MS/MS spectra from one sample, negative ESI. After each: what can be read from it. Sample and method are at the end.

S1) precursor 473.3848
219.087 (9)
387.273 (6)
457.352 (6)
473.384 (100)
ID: Tentative composition C27H53O6-. This scan alone may not settle the call. Retention 10.5 min.
Fragment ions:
  473.384 C27H53O6- (precursor)
  457.352 C26H49O6- (CH4 lost)
  219.087 C9H15O6-

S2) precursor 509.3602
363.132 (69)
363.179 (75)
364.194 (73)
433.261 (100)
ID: Tentative composition C27H54ClO6-. This ion alone may not settle the call. Some main peaks are unassigned, so the spectrum may be mixed. Retention 10.6 min.

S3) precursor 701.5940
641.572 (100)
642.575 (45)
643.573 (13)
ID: Tentative composition C41H81O8-. This ion alone may not settle the call. Retention 10.6 min.
Fragment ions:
  641.572 C39H77O6- (C2H4O2 lost)

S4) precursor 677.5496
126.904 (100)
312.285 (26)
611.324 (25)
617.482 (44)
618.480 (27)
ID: Reads as inorganic or metal-containing ion. This scan alone may not settle the call. Retention 10.6 min.

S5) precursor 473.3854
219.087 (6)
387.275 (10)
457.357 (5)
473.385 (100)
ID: Tentative composition C27H53O6-. This scan alone may not settle the call. Retention 10.6 min.
Fragment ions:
  473.385 C27H53O6- (precursor)
  387.275 C21H39O6- (C6H14 lost)
  219.087 C9H15O6-

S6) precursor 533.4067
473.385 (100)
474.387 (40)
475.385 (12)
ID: Tentative composition C29H57O8-. This ion alone may not settle the call. Retention 10.6 min.
Fragment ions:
  473.385 C27H53O6- (C2H4O2 lost)

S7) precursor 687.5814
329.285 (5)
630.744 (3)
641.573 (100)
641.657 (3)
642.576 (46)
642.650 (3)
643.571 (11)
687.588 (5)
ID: Reads as inorganic or metal-containing ion. Retention 10.6 min.

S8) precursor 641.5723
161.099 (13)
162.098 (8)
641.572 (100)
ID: Tentative composition C39H77O6-. This scan alone may not settle the call. Retention 10.6 min.

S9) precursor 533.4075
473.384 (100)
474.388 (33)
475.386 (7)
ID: Tentative composition C29H57O8-. This ion alone may not settle the call. Retention 10.6 min.
Fragment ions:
  473.384 C27H53O6- (C2H4O2 lost)

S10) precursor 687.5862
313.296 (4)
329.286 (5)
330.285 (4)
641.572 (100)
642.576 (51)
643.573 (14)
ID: Reads as inorganic or metal-containing ion. Retention 10.6 min.

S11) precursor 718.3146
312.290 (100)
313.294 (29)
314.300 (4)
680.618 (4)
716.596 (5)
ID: Tentative formulas, best first: C41H53NO4PS2- (score 0.09, explains 77%). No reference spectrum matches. Retention 10.6 min.

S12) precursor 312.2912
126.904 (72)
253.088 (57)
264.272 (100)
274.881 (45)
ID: The ion is C19H38NO2-. This scan alone may not settle the call. Some main peaks are unassigned, so the spectrum may be mixed. Retention 10.6 min.

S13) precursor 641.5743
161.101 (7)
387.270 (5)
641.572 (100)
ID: Tentative composition C39H77O6-. This scan alone may not settle the call. Retention 10.6 min.

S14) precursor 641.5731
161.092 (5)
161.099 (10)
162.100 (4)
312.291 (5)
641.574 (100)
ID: Tentative composition C39H77O6-. This scan alone may not settle the call. Retention 10.7 min.

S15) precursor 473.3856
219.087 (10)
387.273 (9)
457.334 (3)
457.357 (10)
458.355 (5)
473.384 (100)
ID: The ion is C27H53O6-. This scan alone may not settle the call. Retention 10.7 min.

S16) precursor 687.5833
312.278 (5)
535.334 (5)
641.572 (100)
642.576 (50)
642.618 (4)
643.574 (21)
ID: Reads as inorganic or metal-containing ion. Retention 10.7 min.

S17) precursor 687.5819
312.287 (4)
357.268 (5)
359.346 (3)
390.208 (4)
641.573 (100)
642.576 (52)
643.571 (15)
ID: Reads as inorganic or metal-containing ion. Retention 10.7 min.

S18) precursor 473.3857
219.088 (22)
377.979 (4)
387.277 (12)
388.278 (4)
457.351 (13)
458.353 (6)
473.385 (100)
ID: The ion is C27H53O6-. This scan alone may not settle the call. Retention 10.8 min.
Fragment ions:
  473.385 C27H53O6- (precursor)
  387.277 C21H39O6- (C6H14 lost)
  219.088 C9H15O6-

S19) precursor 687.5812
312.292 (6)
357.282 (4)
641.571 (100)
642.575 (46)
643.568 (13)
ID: Reads as inorganic or metal-containing ion. Retention 10.8 min.

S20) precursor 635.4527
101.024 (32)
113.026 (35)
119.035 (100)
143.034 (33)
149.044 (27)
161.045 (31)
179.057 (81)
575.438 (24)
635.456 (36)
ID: [M+CH3COO]- of C35H60O6; probably Daucosterol, CCC(CCC(C)C1CCC2C3CC=C4CC(OC5OC(CO)C(O)C(O)C5O)CCC4(C)C3CCC12C)C(C)C or a near isomer. Likely class: Steroids and steroid derivatives. Retention 10.8 min.
Ranked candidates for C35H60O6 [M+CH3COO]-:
  0.38 Daucosterol, CCC(CCC(C)C1CCC2C3CC=C4CC(OC5OC(CO)C(O)C(O)C5O)CCC4(C)C3CCC12C)C(C)C
  0.04 CCC(CCC(C)C1CCC2C3CC=C4CC(OC5OC(CO)C(O)C(O)C5O)CCC4(C)C3CC(C)C12)C(C)C
  0.03 CCC(CCC(C)C1CCC2(C)C3CC=C4CC(OC5OC(CO)C(O)C(O)C5O)CCC4C3CCC12C)C(C)C
  0.55 none of these
Fragment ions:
  635.456 C37H63O8- (precursor)
  179.057 C6H11O6-
  161.045 C6H9O5-
  119.035 C4H7O4-
  101.024 C4H5O3-

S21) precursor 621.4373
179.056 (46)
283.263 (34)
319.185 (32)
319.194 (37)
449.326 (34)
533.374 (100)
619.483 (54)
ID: The ion is C36H61O8-. Retention 10.8 min.

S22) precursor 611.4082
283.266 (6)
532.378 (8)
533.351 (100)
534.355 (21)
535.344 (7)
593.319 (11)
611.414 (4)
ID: Tentative composition C35H60ClO6-. This ion alone may not settle the call. Some main peaks are unassigned, so the spectrum may be mixed. Retention 10.8 min.

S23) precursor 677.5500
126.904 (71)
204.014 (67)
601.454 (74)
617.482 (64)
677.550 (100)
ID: Tentative composition C39H78ClO6-. This ion alone may not settle the call. Retention 10.8 min.

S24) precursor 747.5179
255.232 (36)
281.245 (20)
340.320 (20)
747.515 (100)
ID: The ion is C40H76O10P-. This scan alone may not settle the call. Retention 10.9 min.

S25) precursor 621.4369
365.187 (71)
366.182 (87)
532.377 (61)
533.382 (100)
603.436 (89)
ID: The ion is C36H61O8-. This scan alone may not settle the call. Retention 10.9 min.

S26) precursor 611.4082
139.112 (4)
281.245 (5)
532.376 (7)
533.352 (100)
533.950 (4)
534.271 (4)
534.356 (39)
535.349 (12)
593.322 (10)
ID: Tentative composition C35H60ClO6-. This ion alone may not settle the call. Some main peaks are unassigned, so the spectrum may be mixed. Retention 10.9 min.

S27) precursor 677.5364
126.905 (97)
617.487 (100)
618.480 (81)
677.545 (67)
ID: Tentative composition C41H73O7-. This scan alone may not settle the call. Retention 10.9 min.

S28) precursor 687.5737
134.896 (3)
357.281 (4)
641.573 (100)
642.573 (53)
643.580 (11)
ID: Reads as inorganic or metal-containing ion. Retention 10.9 min.

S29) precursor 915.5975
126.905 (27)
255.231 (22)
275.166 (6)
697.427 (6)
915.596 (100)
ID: Tentative composition C56H83O10-. This scan alone may not settle the call. Retention 10.9 min.

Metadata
Organism: Asparagopsis taxiformis
MS platform: Bruker timsTOF
Study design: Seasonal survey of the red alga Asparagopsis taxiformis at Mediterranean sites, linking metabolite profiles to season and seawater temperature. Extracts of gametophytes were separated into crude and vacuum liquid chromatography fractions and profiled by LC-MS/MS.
Sampling year: 2021
Material: gametophyte thalli
Time: Summer
This injection: temp: 29; month: 8
Study: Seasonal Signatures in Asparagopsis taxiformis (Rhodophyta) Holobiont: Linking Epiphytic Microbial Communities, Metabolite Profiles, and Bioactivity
